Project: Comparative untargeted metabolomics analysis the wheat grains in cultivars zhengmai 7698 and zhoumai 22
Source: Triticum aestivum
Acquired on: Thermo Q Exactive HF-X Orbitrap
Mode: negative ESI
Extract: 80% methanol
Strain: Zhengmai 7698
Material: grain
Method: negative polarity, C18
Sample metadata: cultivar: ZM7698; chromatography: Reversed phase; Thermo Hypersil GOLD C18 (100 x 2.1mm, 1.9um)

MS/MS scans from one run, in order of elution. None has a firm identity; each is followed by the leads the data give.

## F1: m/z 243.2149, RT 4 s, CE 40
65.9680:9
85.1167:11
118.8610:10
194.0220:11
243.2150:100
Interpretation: Best ion formula, uncertain: C15H29O2-. What was isolated is the M+2 isotope of that ion. The spectrum may be mixed.

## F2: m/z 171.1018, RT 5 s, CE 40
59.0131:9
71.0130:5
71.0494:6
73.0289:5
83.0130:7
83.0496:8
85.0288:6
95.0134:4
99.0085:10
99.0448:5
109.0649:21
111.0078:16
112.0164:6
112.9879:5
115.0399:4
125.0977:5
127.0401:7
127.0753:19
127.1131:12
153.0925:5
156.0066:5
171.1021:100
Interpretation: Best ion formula, uncertain: C9H15O3-. The spectrum may be mixed.
Peak assignments: m/z 59.0131 C2H3O2- | m/z 71.0130 C3H3O2- | m/z 71.0494 C4H7O- | m/z 73.0289 C3H5O2- | m/z 83.0130 C4H3O2- | m/z 83.0496 C5H7O- | m/z 85.0288 C4H5O2- | m/z 99.0085 C4H3O3- | m/z 99.0448 C5H7O2- | m/z 109.0649 C7H9O- | m/z 115.0399 C5H7O3- | m/z 127.0753 C7H11O2- | m/z 171.1021 C9H15O3- precursor

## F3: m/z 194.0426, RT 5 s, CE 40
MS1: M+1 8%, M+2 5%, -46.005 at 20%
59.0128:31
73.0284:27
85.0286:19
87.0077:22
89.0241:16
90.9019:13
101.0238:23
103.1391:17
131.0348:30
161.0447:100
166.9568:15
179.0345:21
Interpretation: No confident match or formula.

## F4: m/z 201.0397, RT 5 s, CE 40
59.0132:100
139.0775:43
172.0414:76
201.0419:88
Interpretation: Best ion formula, uncertain: C8H9O6-. Another ion of the same compound would help confirm this. The spectrum may be mixed.

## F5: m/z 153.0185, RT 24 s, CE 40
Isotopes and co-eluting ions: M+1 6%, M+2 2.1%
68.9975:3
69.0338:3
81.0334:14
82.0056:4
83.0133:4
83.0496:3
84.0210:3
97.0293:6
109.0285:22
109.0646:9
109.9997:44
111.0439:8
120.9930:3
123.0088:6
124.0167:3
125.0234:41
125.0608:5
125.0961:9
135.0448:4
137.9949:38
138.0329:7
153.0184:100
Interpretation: Likely formula C7H6O4 ([M-H]-, ion C7H5O4-).
Peak assignments: m/z 68.9975 C3HO2- | m/z 69.0338 C4H5O- | m/z 81.0334 C5H5O- | m/z 82.0056 C4H2O2-• | m/z 83.0133 C4H3O2- | m/z 97.0293 C5H5O2- | m/z 109.0285 C6H5O2- | m/z 125.0234 C6H5O3- | m/z 153.0184 C7H5O4- precursor

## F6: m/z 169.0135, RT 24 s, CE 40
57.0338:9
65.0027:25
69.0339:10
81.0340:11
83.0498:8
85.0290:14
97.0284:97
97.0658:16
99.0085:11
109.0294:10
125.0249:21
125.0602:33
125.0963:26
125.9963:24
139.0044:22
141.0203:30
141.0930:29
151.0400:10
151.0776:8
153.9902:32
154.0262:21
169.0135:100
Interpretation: Ion formula C7H5O5-; adduct and structure open. The spectrum may be mixed.

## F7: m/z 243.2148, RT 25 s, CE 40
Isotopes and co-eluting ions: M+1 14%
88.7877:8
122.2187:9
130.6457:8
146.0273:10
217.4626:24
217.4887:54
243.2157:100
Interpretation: Best ion formula, uncertain: C15H29O2-. What was isolated is the M+2 isotope of that ion.

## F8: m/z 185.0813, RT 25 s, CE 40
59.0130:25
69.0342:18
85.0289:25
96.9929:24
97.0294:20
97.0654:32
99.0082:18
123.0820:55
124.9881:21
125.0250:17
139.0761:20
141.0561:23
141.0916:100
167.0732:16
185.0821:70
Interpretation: Best ion formula, uncertain: C9H13O4-. The spectrum may be mixed.
Peak assignments: m/z 59.0130 C2H3O2- | m/z 69.0342 C4H5O- | m/z 85.0289 C4H5O2- | m/z 96.9929 C4HO3- | m/z 97.0294 C5H5O2- | m/z 97.0654 C6H9O- | m/z 99.0082 C4H3O3- | m/z 139.0761 C8H11O2- | m/z 141.0916 C8H13O2- | m/z 185.0821 C9H13O4- precursor

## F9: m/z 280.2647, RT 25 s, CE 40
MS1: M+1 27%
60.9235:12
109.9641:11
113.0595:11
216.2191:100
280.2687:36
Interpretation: Best ion formula, uncertain: C18H34NO-. Some main peaks are unassigned, so the spectrum may be mixed.

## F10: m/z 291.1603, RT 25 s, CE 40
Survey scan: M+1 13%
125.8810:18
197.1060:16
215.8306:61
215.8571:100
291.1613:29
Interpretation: Best ion formula, uncertain: C17H23O4-. Some main peaks are unassigned, so the spectrum may be mixed.

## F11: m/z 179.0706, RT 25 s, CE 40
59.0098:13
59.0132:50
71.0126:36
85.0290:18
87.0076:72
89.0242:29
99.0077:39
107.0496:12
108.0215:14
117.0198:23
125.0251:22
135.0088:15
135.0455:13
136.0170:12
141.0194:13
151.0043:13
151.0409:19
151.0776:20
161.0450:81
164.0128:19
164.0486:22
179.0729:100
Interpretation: Unassigned. The spectrum may be mixed.

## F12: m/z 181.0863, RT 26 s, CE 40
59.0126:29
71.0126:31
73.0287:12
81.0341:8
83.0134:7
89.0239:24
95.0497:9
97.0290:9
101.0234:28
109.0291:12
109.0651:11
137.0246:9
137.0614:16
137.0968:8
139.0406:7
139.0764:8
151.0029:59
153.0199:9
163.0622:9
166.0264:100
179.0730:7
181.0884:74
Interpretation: No confident match or formula. The spectrum may be mixed.

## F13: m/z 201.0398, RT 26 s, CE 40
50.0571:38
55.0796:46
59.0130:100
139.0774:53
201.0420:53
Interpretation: Best ion formula, uncertain: C8H9O6-. Another ion of the same compound would help confirm this. The spectrum may be mixed.

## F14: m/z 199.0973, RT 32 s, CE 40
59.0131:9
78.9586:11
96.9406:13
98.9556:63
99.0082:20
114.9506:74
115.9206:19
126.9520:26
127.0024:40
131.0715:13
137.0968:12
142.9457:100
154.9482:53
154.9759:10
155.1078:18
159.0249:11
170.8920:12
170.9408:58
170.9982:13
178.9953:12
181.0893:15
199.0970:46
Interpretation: Best ion formula, uncertain: C10H15O4-. Some main peaks are unassigned, so the spectrum may be mixed. The spectrum may be mixed.

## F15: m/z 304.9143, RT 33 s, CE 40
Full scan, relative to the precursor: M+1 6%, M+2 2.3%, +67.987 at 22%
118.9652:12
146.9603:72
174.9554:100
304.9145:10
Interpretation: Likely inorganic or metal-containing ion.

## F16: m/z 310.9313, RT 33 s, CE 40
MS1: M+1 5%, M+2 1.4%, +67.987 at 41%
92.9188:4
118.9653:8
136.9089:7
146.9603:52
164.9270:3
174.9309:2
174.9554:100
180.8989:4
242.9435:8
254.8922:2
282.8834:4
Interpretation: Likely inorganic or metal-containing ion.

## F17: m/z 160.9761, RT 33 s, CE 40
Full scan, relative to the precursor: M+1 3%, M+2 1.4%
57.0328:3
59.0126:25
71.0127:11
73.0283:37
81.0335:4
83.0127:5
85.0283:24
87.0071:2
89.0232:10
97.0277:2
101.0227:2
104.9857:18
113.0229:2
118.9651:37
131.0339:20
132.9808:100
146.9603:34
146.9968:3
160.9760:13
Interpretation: Losses from the precursor: CO to 132.9808, C2H2O to 118.9651.

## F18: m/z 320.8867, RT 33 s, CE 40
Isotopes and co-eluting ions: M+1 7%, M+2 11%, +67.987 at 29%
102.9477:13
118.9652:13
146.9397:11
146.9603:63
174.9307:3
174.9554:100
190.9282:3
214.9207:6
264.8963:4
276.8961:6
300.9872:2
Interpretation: Likely inorganic or metal-containing ion.

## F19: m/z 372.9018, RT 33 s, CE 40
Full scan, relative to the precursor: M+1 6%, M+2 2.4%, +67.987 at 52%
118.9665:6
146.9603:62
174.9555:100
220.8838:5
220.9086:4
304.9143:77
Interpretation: Likely inorganic or metal-containing ion.

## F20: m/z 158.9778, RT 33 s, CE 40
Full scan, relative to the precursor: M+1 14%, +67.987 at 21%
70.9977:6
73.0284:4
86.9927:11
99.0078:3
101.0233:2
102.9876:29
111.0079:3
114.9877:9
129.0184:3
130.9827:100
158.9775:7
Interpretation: Probably not a sample metabolite as such: magnesium adduct ion, MgC3H3O6-.

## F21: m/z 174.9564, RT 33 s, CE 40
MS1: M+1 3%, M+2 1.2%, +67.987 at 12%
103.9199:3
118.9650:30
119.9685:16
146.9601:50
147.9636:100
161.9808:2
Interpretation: Likely inorganic or metal-containing ion.

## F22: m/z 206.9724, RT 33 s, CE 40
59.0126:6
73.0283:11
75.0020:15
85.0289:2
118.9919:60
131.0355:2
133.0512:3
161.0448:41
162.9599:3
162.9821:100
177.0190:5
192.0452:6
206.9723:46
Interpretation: Losses from the precursor: CO2 to 162.9821. The spectrum may be mixed.
